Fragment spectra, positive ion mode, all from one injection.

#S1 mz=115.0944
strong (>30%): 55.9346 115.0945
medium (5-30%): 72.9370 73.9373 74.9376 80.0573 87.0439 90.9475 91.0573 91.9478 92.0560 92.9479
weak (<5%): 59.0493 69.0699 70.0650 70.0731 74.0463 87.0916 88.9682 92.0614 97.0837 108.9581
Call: Best ion formula, uncertain: C6H12NO+. The selected precursor is its M+1 isotope peak. Retention time: 524 s.

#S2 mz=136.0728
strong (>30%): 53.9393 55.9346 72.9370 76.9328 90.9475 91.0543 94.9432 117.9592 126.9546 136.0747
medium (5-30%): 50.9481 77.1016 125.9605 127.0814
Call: Likely inorganic or metal-containing ion. Confidence 0.80. Retention time: 524 s.

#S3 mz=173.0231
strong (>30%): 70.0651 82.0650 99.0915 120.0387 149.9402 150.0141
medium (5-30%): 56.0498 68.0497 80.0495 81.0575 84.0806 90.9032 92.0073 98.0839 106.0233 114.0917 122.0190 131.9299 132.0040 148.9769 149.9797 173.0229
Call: Low-mass fragments fit 68.0497 C4H6N+, 56.0498 C3H6N+. Retention time: 523 s.

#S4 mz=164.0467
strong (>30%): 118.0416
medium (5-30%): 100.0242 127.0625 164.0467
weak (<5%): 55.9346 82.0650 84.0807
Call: Ion C6H11ClNO2+, likely [M+H]+ of C6H10ClNO2; structure open. Class: Carboxylic acids and derivatives. Confidence 0.86. Retention time: 521 s.
Candidates for C6H10ClNO2 [M+H]+, with the chance of each: 36% 1-chloropiperidine-2-carboxylic acid, O=C(O)C1CCCCN1Cl; 25% 1-(chloroamino)cyclopentane-1-carboxylic acid, O=C(O)C1(NCl)CCCC1; 39% something else
Peaks: 164.0467 C6H11ClNO2+ (precursor); 118.0416 C5H9ClN+ (CH2O2 lost); 82.0650 C5H8N+ (CH3ClO2 lost)

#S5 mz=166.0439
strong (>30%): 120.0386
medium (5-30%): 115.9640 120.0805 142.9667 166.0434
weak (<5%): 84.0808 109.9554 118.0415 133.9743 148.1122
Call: Best ion formula, uncertain: C6H11ClNO2+. The selected precursor is its M+2 isotope peak. Retention time: 523 s.

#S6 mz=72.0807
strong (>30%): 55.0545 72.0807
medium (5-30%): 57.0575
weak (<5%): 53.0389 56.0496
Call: Ion C4H10N+, likely [M+H]+ of C4H9N; structure open. Confidence 0.92. Retention time: 524 s.
Candidates, with the chance of each: 38% Pyrrolidine, C1CCNC1 as [M+H]+; 5% 1-amino-2-methylpropan-2-ol, CC(C)(O)CN as [M+H-H2O]+; 57% something else
Peaks: 72.0807 C4H10N+ (precursor); 55.0545 C4H7+ (NH3 lost)

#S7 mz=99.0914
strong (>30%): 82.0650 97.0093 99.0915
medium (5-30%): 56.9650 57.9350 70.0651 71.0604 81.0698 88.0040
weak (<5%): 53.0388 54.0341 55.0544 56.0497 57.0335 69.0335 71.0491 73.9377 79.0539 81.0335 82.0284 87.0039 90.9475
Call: Ion C5H11N2+, likely [M+H]+ of C5H10N2; structure open. Retention time: 521 s.

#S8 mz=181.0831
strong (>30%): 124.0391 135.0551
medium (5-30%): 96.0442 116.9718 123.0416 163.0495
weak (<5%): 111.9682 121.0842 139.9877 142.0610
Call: Low-mass fragments fit 124.0391 C6H6NO2+. Retention time: 522 s.

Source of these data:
Source: Homo sapiens
Material: plasma
Method: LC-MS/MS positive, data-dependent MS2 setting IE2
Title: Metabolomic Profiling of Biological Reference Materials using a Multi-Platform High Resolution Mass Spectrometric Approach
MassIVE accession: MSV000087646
